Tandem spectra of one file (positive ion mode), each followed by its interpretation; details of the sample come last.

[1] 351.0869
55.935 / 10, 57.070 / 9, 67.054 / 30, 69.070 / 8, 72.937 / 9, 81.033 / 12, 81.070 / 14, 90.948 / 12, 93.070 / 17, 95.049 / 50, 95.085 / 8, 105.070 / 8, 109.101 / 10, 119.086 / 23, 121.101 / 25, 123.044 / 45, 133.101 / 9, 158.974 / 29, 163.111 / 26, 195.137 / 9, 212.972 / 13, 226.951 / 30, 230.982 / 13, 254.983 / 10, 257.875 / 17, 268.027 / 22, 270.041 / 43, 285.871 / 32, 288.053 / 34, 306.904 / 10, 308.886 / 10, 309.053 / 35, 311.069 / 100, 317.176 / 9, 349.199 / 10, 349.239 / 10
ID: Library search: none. Formula: undetermined. By mass alone: 133.101 C10H13+, 121.101 C9H13+, 119.086 C9H11+, 109.101 C8H13+, 105.070 C8H9+, 95.085 C7H11+, 93.070 C7H9+, 81.070 C6H9+, 69.070 C5H9+, 67.054 C5H7+, 57.070 C4H9+. Eluted at 12.4 min.

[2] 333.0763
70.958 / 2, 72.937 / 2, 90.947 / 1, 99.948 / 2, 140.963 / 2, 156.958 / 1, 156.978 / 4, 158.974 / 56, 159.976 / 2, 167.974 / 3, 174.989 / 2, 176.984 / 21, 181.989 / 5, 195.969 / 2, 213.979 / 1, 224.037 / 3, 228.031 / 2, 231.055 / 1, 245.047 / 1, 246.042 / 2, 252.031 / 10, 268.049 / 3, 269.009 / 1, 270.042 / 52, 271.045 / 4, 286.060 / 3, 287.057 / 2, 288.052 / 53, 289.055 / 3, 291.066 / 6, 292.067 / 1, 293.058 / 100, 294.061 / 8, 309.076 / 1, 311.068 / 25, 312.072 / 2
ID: Tentative composition C20H13O5+. The call may need more than this one scan. Some main peaks are unassigned, so the spectrum may be mixed. Eluted at 12.4 min.

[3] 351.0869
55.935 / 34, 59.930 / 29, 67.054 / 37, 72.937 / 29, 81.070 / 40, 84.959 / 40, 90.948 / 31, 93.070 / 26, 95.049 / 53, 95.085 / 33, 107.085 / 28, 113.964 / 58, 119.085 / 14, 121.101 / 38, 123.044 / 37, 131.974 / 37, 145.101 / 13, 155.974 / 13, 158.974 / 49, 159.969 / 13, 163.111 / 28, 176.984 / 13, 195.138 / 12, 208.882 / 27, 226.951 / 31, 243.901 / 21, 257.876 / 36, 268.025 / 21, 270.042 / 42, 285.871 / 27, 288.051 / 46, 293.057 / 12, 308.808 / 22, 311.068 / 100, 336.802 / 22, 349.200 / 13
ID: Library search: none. Formula: undetermined. By mass alone: 145.101 C11H13+, 121.101 C9H13+, 119.085 C9H11+, 107.085 C8H11+, 95.085 C7H11+, 93.070 C7H9+, 81.070 C6H9+, 67.054 C5H7+. Eluted at 12.4 min.

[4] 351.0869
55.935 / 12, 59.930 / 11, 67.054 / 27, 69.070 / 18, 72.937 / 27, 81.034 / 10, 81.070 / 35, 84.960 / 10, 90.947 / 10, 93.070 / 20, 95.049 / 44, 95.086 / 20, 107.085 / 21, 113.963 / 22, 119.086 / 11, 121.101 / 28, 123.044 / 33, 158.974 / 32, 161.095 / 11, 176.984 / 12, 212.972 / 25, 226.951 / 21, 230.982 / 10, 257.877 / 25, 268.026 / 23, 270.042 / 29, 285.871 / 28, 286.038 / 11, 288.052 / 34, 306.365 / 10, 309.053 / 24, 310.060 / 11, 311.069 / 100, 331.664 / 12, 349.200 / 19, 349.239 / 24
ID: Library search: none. Formula: undetermined. By mass alone: 121.101 C9H13+, 119.086 C9H11+, 107.085 C8H11+, 95.086 C7H11+, 93.070 C7H9+, 81.070 C6H9+, 69.070 C5H9+, 67.054 C5H7+. Eluted at 12.4 min.

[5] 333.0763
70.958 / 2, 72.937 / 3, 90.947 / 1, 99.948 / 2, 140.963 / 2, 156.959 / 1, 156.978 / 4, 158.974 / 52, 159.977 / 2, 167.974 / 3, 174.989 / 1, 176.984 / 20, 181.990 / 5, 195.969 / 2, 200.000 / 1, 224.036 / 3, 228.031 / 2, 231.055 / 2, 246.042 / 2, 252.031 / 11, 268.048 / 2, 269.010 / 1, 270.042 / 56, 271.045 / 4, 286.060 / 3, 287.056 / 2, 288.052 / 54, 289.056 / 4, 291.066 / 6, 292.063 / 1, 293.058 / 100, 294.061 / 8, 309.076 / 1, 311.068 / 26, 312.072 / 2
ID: Tentative composition C20H13O5+. The call may need more than this one scan. Some main peaks are unassigned, so the spectrum may be mixed. Eluted at 12.4 min.

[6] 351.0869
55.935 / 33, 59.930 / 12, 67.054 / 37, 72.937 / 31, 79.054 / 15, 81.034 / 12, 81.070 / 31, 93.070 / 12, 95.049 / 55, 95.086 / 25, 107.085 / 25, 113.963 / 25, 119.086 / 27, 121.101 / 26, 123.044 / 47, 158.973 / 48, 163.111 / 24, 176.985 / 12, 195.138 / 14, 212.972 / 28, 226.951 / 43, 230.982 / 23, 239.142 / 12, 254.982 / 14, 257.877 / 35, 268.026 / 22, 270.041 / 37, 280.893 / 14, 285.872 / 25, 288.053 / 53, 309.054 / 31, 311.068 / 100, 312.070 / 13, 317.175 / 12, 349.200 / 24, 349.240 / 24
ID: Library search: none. Formula: undetermined. By mass alone: 121.101 C9H13+, 119.086 C9H11+, 107.085 C8H11+, 95.086 C7H11+, 93.070 C7H9+, 81.070 C6H9+, 81.034 C5H5O+, 79.054 C6H7+, 67.054 C5H7+. Eluted at 12.4 min.

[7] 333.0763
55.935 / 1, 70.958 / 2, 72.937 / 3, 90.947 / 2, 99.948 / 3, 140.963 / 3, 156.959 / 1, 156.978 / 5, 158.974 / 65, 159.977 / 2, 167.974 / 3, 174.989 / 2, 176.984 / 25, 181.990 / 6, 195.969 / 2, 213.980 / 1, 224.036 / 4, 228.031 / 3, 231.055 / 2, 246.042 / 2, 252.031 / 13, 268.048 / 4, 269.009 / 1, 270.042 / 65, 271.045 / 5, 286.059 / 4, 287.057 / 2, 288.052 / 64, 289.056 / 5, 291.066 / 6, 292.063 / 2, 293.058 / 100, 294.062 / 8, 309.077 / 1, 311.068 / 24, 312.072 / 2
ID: Tentative composition C20H13O5+. The call may need more than this one scan. Some main peaks are unassigned, so the spectrum may be mixed. Eluted at 12.4 min.

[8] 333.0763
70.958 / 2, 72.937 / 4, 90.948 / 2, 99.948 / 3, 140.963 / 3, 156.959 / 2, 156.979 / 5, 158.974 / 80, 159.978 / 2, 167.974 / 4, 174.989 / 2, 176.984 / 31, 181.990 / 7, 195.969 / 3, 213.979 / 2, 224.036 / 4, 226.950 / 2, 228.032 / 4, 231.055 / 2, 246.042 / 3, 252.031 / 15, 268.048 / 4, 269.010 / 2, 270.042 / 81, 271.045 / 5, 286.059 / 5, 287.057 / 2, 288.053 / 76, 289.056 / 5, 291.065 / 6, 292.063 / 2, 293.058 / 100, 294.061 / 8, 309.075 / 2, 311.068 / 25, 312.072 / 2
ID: Tentative composition C20H13O5+. The call may need more than this one scan. Some main peaks are unassigned, so the spectrum may be mixed. Eluted at 12.4 min.

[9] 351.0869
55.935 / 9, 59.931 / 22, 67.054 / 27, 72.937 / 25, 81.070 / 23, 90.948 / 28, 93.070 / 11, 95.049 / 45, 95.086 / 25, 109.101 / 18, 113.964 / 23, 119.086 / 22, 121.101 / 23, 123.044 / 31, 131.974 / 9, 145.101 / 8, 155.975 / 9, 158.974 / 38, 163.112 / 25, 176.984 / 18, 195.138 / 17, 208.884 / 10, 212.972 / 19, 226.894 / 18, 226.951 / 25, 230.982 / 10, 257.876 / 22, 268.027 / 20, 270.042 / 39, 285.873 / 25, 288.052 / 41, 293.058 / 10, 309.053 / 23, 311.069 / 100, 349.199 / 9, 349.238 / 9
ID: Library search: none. Formula: undetermined. By mass alone: 145.101 C11H13+, 121.101 C9H13+, 119.086 C9H11+, 109.101 C8H13+, 95.086 C7H11+, 93.070 C7H9+, 81.070 C6H9+, 67.054 C5H7+. Eluted at 12.4 min.

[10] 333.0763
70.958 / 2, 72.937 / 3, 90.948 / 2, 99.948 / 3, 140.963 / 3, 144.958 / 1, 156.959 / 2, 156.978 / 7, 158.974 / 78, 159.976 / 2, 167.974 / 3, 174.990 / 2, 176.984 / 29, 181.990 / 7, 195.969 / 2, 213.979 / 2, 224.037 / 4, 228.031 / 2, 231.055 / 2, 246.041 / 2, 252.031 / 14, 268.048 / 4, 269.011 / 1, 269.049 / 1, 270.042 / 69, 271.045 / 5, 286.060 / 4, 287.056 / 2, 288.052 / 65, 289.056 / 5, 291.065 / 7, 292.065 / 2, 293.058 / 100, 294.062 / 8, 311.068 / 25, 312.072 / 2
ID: Tentative composition C20H13O5+. The call may need more than this one scan. Some main peaks are unassigned, so the spectrum may be mixed. Eluted at 12.4 min.

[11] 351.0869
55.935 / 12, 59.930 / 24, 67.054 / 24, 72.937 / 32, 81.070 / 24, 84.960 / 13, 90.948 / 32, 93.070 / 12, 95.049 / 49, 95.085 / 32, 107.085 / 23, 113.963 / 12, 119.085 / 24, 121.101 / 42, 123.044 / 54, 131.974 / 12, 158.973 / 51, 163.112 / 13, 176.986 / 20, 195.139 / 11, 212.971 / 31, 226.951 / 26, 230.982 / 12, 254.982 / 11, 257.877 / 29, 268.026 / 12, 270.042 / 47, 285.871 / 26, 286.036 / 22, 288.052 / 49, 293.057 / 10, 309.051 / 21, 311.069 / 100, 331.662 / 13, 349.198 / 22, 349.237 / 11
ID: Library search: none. Formula: undetermined. By mass alone: 121.101 C9H13+, 119.085 C9H11+, 107.085 C8H11+, 95.085 C7H11+, 93.070 C7H9+, 81.070 C6H9+, 67.054 C5H7+. Eluted at 12.4 min.

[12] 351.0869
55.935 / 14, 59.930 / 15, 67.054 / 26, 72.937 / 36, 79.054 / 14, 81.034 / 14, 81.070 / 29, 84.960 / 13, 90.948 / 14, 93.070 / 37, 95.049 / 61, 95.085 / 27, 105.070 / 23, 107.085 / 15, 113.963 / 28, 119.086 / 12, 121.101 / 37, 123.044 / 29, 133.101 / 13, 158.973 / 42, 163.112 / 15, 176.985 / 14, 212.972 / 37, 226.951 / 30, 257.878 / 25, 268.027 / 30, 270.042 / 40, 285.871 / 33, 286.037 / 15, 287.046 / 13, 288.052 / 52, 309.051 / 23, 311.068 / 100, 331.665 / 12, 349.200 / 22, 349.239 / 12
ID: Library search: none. Formula: undetermined. By mass alone: 133.101 C10H13+, 121.101 C9H13+, 119.086 C9H11+, 107.085 C8H11+, 105.070 C8H9+, 95.085 C7H11+, 93.070 C7H9+, 81.070 C6H9+, 81.034 C5H5O+, 79.054 C6H7+, 67.054 C5H7+. Eluted at 12.4 min.

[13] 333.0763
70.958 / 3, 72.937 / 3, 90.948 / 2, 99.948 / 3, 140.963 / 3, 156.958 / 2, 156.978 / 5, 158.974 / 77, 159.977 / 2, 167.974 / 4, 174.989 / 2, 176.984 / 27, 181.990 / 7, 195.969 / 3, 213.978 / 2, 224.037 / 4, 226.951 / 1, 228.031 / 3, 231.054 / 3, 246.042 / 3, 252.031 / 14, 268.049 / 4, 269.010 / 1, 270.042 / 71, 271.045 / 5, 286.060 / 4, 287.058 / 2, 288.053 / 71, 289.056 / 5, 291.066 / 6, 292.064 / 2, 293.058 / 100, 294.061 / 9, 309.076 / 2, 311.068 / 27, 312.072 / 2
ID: Tentative composition C20H13O5+. The call may need more than this one scan. Some main peaks are unassigned, so the spectrum may be mixed. Eluted at 12.4 min.

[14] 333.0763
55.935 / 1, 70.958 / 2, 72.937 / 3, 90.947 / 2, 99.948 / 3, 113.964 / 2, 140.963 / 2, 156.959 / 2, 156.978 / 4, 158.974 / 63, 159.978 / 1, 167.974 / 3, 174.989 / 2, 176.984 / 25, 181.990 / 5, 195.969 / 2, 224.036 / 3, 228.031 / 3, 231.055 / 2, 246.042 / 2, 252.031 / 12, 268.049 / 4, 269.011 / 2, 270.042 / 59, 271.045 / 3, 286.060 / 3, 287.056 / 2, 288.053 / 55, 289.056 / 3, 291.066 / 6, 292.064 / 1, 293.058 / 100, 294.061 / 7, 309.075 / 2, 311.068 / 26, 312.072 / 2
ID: Tentative composition C20H13O5+. The call may need more than this one scan. Some main peaks are unassigned, so the spectrum may be mixed. Eluted at 12.4 min.

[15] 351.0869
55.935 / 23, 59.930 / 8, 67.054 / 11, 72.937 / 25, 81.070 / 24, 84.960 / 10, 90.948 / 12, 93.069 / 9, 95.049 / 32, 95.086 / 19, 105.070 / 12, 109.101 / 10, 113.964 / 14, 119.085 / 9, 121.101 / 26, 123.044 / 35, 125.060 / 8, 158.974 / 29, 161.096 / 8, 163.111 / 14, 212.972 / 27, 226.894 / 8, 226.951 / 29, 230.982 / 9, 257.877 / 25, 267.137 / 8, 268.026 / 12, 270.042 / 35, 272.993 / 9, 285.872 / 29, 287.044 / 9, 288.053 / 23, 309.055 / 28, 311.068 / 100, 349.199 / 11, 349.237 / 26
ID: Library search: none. Formula: undetermined. By mass alone: 125.060 C7H9O2+, 121.101 C9H13+, 119.085 C9H11+, 109.101 C8H13+, 105.070 C8H9+, 95.086 C7H11+, 93.069 C7H9+, 81.070 C6H9+, 67.054 C5H7+. Eluted at 12.4 min.

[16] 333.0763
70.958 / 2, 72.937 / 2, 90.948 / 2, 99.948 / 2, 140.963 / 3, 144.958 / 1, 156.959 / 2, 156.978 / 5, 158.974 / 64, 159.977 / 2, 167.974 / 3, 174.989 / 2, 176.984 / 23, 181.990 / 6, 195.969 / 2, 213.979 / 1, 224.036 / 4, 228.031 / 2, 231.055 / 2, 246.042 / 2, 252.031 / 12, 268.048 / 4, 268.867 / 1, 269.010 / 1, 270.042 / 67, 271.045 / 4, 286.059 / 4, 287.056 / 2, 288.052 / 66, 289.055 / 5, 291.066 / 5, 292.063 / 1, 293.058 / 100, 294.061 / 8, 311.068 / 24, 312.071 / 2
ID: Tentative composition C20H13O5+. The call may need more than this one scan. Some main peaks are unassigned, so the spectrum may be mixed. Eluted at 12.4 min.

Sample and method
Instrument: Q Exactive
Method: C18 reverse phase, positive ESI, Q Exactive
Run type: pooled QC
Project: Chemical and Genetic Fungal Diversity
